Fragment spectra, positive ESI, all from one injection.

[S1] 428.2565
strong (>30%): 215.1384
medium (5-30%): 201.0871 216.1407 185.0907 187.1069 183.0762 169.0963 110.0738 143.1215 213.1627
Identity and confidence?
Tentative formulas, best first: C21H38N3O4S+, score 0.09. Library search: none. tR 1.5 min.

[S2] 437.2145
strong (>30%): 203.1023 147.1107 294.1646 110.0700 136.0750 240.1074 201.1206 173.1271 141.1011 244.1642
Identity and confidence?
No formula scored well. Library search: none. tR 1.5 min.

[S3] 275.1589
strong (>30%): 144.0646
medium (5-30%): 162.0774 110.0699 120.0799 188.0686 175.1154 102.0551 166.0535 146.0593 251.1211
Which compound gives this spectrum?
By mass alone: 102.0551 C4H8NO2+. No formula scored well. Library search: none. tR 1.6 min.

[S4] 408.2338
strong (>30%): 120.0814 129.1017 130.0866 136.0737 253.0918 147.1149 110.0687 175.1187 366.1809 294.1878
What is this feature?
By mass alone: 120.0814 C8H10N+. Possible markers: 120.0814 (phenylalanine immonium). No formula scored well. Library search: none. tR 1.7 min.

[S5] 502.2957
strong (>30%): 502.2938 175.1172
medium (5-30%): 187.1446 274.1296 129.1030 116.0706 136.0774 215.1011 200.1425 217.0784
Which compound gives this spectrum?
By mass alone: 129.1030 C6H13N2O+, 116.0706 C5H10NO2+. No formula scored well. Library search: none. tR 1.7 min.

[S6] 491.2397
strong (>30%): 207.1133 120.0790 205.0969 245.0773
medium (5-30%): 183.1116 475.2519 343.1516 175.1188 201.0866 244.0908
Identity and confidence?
No formula scored well. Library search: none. tR 1.8 min.

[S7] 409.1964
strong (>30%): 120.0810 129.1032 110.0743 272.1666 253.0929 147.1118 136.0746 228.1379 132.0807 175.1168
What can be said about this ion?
By mass alone: 147.1118 C6H15N2O2+, 132.0807 C9H10N+, 129.1032 C6H13N2O+, 120.0810 C8H10N+. Possible markers: 120.0810 (phenylalanine immonium). No formula scored well. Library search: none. tR 1.8 min.

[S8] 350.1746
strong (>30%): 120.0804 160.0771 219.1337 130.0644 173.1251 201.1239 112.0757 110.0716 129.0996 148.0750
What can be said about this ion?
By mass alone: 130.0644 C9H8N+, 120.0804 C8H10N+. Possible markers: 130.0644 (indole methylene), 120.0804 (phenylalanine immonium). No formula scored well. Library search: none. tR 2.2 min.

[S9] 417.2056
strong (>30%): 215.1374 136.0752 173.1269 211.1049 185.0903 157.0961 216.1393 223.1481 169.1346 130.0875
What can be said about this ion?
By mass alone: 169.1346 C9H17N2O+. No formula scored well. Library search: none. tR 2.2 min.

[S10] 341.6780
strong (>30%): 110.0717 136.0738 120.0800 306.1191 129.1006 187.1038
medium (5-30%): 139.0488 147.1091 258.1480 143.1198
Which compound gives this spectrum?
No formula scored well. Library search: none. tR 2.2 min.

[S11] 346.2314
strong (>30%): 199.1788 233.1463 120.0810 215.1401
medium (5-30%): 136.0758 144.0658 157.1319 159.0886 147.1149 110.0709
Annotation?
By mass alone: 144.0658 C6H10NO3+, 120.0810 C8H10N+. Possible markers: 120.0810 (phenylalanine immonium). No formula scored well. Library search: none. tR 2.3 min.

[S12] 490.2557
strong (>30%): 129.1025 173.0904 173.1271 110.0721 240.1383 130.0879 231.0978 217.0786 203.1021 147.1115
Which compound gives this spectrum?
By mass alone: 147.1115 C6H15N2O2+. No formula scored well. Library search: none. tR 2.4 min.

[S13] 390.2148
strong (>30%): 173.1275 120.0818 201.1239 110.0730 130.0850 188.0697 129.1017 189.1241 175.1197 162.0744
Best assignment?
By mass alone: 120.0818 C8H10N+. Possible markers: 120.0818 (phenylalanine immonium). No formula scored well. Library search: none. tR 2.4 min.

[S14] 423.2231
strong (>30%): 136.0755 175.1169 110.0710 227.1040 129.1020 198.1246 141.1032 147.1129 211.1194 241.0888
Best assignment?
Tentative composition C20H31N4O6+. Estimated probability 0.52. tR 2.5 min.
Fragment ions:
227.1040 C10H15N2O4+
211.1194 C9H15N4O2+
147.1129 C6H15N2O2+
141.1032 C7H13N2O+
136.0755 C8H10NO+
129.1020 C6H13N2O+
110.0710 C5H8N3+

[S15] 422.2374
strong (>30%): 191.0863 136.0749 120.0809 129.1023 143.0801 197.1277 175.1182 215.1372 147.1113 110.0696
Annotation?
By mass alone: 120.0809 C8H10N+. Possible markers: 120.0809 (phenylalanine immonium). No formula scored well. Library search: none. tR 2.7 min.

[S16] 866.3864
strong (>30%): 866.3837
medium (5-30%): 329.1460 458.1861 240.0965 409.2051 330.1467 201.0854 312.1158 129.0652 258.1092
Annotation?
By mass alone: 129.0652 C5H9N2O2+. No formula scored well. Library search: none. tR 2.7 min.

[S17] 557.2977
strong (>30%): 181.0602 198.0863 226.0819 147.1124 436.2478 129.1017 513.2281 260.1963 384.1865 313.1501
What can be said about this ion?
By mass alone: 147.1124 C6H15N2O2+. No formula scored well. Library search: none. tR 2.8 min.

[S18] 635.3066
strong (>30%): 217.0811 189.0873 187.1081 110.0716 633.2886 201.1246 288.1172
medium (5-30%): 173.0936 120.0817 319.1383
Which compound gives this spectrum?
By mass alone: 120.0817 C8H10N+. Possible markers: 120.0817 (phenylalanine immonium). No formula scored well. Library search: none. tR 2.9 min.

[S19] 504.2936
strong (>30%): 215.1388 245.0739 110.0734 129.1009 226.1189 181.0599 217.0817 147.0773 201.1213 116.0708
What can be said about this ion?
By mass alone: 116.0708 C5H10NO2+. No formula scored well. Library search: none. tR 2.9 min.

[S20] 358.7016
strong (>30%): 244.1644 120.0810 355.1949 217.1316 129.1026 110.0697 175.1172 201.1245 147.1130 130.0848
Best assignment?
By mass alone: 129.1026 C6H13N2O+, 120.0810 C8H10N+. Possible markers: 120.0810 (phenylalanine immonium). No formula scored well. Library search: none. tR 2.9 min.

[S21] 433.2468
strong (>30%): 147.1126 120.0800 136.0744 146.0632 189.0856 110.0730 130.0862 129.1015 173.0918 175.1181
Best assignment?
No formula scored well. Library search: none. tR 3.0 min.

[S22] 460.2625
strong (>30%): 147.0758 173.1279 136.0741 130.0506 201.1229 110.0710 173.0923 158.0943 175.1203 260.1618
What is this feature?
By mass alone: 147.0758 C5H11N2O3+, 130.0506 C5H8NO3+. No formula scored well. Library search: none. tR 3.0 min.

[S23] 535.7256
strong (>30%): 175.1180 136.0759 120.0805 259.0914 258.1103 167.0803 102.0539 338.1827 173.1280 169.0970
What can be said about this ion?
By mass alone: 120.0805 C8H10N+, 102.0539 C4H8NO2+. Possible markers: 120.0805 (phenylalanine immonium). No formula scored well. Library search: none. tR 3.1 min.

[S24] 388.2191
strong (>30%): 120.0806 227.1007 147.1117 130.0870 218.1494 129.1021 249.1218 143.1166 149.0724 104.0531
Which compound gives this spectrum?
By mass alone: 147.1117 C6H15N2O2+, 130.0870 C6H12NO2+, 120.0806 C8H10N+. Possible markers: 120.0806 (phenylalanine immonium). No formula scored well. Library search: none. tR 3.1 min.

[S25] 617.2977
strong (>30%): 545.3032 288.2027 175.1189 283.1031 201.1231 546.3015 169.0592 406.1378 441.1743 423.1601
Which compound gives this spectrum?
No formula scored well. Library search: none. tR 3.3 min.

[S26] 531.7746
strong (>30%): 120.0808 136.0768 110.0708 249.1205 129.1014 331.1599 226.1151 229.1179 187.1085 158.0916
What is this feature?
By mass alone: 120.0808 C8H10N+. Possible markers: 120.0808 (phenylalanine immonium). No formula scored well. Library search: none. tR 3.4 min.

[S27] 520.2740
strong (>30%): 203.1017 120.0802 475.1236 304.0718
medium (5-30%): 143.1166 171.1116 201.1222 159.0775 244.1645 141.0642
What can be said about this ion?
Ion C25H38N5O7+, likely [M+H]+ of C25H37N5O7; structure open. A better scan would help confirm this. Estimated probability 0.92. tR 3.4 min.
Fragment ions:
244.1645 C11H22N3O3+
203.1017 C8H15N2O4+
201.1222 C9H17N2O3+
159.0775 C6H11N2O3+
120.0802 C8H10N+

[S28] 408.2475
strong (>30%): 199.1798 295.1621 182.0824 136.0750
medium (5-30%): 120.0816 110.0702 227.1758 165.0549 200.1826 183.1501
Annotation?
Tentatively Ile-Leu-Tyr, CCC(C)C(N)C(=O)NC(CC(C)C)C(=O)NC(Cc1ccc(O)cc1)C(=O)O or a related isomer (C21H33N3O5, [M+H]+). Estimated probability 0.51. tR 3.4 min.
Ranked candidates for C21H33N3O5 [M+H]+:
Ile-Leu-Tyr, CCC(C)C(N)C(=O)NC(CC(C)C)C(=O)NC(Cc1ccc(O)cc1)C(=O)O 0.21
Leu-Leu-Tyr, CC(C)CC(N)C(=O)NC(CC(C)C)C(=O)NC(Cc1ccc(O)cc1)C(=O)O 0.14
Ile-Ile-Tyr, CCC(C)C(N)C(=O)NC(C(=O)NC(Cc1ccc(O)cc1)C(=O)O)C(C)CC 0.06
Leu-Ile-Tyr, CCC(C)C(NC(=O)C(N)CC(C)C)C(=O)NC(Cc1ccc(O)cc1)C(=O)O 0.05
not listed 0.54
Fragment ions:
227.1758 C12H23N2O2+
199.1798 C11H23N2O+
183.1501 C10H19N2O+
182.0824 C12H10N2+•
165.0549 C9H9O3+
136.0750 C8H10NO+
120.0816 C8H10N+
110.0702 C5H8N3+

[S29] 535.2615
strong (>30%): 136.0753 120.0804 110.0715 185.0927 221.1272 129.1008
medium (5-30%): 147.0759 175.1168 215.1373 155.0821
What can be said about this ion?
By mass alone: 147.0759 C5H11N2O3+, 120.0804 C8H10N+. Possible markers: 120.0804 (phenylalanine immonium). No formula scored well. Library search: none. tR 3.6 min.

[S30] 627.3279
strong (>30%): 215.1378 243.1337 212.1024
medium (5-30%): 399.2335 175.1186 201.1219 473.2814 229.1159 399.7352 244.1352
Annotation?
No formula scored well. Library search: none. tR 3.8 min.

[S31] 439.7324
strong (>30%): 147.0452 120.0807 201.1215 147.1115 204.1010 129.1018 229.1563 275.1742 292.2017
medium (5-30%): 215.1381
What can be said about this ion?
By mass alone: 147.1115 C6H15N2O2+, 120.0807 C8H10N+. Possible markers: 120.0807 (phenylalanine immonium). No formula scored well. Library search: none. tR 3.9 min.

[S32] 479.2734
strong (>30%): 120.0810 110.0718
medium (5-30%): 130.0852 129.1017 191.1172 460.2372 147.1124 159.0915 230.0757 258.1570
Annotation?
By mass alone: 159.0915 C10H11N2+, 147.1124 C6H15N2O2+, 120.0810 C8H10N+. Possible markers: 159.0915 (tryptophan immonium), 120.0810 (phenylalanine immonium). No formula scored well. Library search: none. tR 4.0 min.

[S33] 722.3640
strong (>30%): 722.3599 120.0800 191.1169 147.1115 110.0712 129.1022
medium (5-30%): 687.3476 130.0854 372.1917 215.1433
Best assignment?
By mass alone: 147.1115 C6H15N2O2+. No formula scored well. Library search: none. tR 4.0 min.

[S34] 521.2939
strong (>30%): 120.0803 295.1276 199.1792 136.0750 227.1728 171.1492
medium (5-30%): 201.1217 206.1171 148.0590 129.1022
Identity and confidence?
By mass alone: 120.0803 C8H10N+. Possible markers: 120.0803 (phenylalanine immonium). No formula scored well. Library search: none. tR 4.0 min.

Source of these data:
Organism: Mus musculus
Mass spectrometer: maXis
Study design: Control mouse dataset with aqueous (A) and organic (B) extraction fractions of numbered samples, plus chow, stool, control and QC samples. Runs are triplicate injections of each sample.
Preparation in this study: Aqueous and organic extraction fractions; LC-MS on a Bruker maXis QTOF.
Extract: aqueous
Project: Mouse dataset
